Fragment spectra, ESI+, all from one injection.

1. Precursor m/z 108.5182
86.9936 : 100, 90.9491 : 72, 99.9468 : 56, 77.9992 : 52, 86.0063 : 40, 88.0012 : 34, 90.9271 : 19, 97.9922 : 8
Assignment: Likely inorganic or metal-containing ion. This scan alone may not settle the call. Confidence 0.77. Retention 599 s.

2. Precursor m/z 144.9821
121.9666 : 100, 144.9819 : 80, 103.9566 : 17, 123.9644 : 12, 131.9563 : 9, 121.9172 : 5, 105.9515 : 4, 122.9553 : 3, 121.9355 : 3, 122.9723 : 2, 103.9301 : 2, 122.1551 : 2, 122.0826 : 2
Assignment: Likely inorganic or metal-containing ion. Confidence 0.80. Retention 596 s.

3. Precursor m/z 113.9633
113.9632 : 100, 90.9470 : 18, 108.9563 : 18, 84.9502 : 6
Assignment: Reads as iron adduct ion (FeC2H4NO+). This scan alone may not settle the call. Confidence 0.95. Retention 598 s.

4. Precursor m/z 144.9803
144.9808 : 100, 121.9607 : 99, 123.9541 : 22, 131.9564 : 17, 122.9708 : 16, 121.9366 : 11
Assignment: Likely inorganic or metal-containing ion. This scan alone may not settle the call. Confidence 0.72. Retention 579 s.

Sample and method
MS platform: maXis
Study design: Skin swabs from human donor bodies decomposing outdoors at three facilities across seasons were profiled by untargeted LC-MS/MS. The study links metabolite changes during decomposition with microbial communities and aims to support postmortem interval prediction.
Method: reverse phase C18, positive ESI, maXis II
Run type: pooled QC
Dataset: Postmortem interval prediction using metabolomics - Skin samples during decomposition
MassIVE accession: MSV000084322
